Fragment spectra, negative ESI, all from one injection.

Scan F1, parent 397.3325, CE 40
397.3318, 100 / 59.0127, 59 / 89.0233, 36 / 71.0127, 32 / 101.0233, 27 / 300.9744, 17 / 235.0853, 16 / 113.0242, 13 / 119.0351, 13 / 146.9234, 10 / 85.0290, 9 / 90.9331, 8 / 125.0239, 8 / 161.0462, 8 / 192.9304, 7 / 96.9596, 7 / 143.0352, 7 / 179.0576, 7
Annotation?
Ion formula probably C24H45O4-. This ion alone may not settle the call. (p = 0.63) The spectrum may be mixed. Observed at 9.7 min.

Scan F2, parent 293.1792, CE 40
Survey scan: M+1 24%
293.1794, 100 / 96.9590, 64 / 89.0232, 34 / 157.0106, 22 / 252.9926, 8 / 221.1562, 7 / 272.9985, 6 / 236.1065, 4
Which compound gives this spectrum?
Ranked ion formulas (unconfirmed): C14H29O4S- 0.77. The first would be C14H30O4S as [M-H]-. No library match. Observed at 9.7 min.

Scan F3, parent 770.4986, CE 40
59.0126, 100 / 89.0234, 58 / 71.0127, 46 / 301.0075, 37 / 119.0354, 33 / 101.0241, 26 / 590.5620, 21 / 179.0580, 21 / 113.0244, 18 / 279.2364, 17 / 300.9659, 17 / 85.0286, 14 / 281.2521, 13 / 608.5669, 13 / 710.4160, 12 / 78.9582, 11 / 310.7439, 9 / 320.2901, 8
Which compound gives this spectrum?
Formula: undetermined. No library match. The spectrum may be mixed. Observed at 9.7 min.

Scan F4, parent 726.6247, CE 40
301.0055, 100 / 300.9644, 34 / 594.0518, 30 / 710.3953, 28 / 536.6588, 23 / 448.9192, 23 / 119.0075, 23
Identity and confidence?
Ion formula probably C43H84NO7-. This ion alone may not settle the call. Some main peaks are unassigned, so the spectrum may be mixed. The spectrum may be mixed. Observed at 9.7 min.

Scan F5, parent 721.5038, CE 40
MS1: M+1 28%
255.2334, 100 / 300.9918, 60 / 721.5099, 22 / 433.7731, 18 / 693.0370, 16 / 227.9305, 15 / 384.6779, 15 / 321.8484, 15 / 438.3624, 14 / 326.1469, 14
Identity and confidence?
Ion formula probably C38H74O10P-. Observed at 9.7 min.

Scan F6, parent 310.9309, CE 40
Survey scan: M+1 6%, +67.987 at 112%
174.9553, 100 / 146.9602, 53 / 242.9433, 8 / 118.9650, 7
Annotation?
Reads as inorganic or metal-containing ion. (p = 0.80). Observed at 9.7 min.

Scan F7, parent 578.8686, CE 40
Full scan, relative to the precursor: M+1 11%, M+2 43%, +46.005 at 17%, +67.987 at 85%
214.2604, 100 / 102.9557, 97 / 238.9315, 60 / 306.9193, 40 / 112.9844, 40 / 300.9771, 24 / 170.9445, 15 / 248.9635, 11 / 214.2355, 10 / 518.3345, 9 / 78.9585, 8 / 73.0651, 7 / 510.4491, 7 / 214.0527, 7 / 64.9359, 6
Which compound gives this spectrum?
Reads as inorganic or metal-containing ion. (p = 0.80). Observed at 9.7 min.

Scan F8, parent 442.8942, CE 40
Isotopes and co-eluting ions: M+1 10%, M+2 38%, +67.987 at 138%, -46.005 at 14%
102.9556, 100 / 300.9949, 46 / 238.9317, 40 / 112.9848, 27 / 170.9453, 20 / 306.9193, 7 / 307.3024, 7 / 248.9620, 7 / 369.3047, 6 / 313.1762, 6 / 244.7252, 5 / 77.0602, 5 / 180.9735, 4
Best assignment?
Reads as inorganic or metal-containing ion. (p = 0.80). Observed at 9.7 min.

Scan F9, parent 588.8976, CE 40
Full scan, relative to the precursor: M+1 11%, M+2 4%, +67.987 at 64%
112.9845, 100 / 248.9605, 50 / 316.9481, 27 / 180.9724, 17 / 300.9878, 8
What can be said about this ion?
Reads as inorganic or metal-containing ion. (p = 0.80). Observed at 9.7 min.

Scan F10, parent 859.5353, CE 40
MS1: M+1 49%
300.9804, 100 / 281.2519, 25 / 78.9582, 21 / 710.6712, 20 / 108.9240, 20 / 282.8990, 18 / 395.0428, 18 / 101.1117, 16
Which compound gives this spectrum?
Ion formula probably C45H80O13P-. Some main peaks are unassigned, so the spectrum may be mixed. Observed at 9.7 min.

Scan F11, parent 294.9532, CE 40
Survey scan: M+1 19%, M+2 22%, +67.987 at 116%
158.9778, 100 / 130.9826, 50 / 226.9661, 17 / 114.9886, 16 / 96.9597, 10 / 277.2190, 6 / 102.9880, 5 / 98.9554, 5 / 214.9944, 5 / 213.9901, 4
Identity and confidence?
Reads as inorganic or metal-containing ion. (p = 0.80). Observed at 9.7 min.

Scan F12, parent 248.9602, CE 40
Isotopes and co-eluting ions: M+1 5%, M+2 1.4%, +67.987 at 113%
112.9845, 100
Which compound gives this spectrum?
Reads as salt cluster ion (C4O4F6Na-). (p = 0.97). Observed at 9.7 min.

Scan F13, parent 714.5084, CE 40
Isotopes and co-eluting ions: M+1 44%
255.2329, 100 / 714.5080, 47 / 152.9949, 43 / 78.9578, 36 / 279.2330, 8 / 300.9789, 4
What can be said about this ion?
The ion is C39H73NO8P-. A better scan would help confirm this. Observed at 9.7 min.

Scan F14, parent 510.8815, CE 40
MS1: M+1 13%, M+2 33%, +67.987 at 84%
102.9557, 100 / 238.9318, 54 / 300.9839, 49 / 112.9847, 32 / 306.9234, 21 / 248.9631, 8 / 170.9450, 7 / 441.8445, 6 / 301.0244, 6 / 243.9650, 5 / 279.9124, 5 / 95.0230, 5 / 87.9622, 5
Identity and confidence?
Reads as inorganic or metal-containing ion. (p = 0.80). Observed at 9.7 min.

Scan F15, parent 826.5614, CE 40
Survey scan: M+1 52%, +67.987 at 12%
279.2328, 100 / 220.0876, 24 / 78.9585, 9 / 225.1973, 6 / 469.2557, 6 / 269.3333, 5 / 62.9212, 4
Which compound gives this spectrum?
Ion formula probably C45H81NO10P-. Observed at 9.7 min.

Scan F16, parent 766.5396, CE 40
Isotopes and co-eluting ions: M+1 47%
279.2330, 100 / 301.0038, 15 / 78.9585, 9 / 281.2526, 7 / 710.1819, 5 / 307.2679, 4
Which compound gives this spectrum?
The ion is C43H77NO8P-. Observed at 9.7 min.

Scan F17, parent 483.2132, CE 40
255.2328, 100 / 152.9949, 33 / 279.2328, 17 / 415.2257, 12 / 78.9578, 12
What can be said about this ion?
Ion formula probably C22H37NaO8P-. This ion alone may not settle the call. The spectrum may be mixed. Observed at 9.7 min.

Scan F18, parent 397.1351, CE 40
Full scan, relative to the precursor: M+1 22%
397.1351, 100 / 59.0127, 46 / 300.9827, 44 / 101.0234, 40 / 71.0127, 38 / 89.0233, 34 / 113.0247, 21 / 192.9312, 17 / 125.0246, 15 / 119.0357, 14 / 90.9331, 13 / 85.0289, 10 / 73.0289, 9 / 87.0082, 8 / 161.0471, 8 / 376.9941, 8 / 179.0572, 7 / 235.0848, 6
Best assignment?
Mass differences fit C12H20O10 to 73.0289. Formula: undetermined. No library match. Observed at 9.7 min.

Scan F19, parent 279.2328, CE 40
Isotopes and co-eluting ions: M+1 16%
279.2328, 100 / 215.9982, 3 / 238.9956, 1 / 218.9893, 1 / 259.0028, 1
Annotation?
Ion formula probably C18H31O2-. Possibly formed in the source. Observed at 9.8 min.

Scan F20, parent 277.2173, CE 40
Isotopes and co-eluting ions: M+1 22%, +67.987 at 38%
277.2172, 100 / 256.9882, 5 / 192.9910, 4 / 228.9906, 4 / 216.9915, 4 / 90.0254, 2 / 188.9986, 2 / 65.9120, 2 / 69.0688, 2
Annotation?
Ion formula probably C18H29O2-. A better scan would help confirm this. Observed at 9.8 min.

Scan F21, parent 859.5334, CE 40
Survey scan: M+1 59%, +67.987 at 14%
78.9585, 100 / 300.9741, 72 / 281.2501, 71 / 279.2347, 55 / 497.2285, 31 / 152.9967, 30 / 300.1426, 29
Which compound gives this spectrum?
C45H80O13P-; most likely C45H81O13P as [M-H]-. No structure assigned. Likely class: Glycerophospholipids. (p = 0.71). Observed at 9.8 min.

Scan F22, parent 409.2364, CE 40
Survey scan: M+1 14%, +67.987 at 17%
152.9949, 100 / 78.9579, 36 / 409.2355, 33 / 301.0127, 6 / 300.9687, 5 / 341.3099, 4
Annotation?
Ranked ion formulas (unconfirmed): C19H38O7P- 0.58. The first would be C19H39O7P as [M-H]-. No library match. Observed at 9.8 min.

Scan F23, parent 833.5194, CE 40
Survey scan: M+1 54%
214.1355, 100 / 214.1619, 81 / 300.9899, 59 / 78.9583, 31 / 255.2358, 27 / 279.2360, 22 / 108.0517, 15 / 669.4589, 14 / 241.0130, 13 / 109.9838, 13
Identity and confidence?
Tentatively the lipid PI 34:2 (C43H79O13P, [M-H]-). (p = 0.69). Observed at 9.8 min.

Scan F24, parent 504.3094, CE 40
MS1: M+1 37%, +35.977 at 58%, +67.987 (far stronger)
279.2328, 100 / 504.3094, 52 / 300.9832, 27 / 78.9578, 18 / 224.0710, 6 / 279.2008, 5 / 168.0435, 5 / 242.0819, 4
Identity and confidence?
C25H47NO7P-; most likely C25H48NO7P as [M-H]-. No structure assigned. Observed at 9.8 min.

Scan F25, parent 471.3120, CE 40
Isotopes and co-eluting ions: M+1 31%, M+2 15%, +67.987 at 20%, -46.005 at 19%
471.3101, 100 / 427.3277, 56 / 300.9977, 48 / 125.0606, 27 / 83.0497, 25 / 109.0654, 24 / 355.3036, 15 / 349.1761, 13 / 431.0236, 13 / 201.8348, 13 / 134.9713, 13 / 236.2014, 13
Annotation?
The ion is C29H43O5-. A better scan would help confirm this. Observed at 9.8 min.

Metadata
Organism or sample type: Triticum aestivum
Mass spectrometer: Thermo Q Exactive HF-X Orbitrap
Study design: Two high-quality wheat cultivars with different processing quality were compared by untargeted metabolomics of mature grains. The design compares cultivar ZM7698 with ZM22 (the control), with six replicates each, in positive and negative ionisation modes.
Sample metadata: method: negative polarity, C18; material: grain; strain: Zhengmai 7698; extract: 80% methanol; cultivar: ZM7698
Data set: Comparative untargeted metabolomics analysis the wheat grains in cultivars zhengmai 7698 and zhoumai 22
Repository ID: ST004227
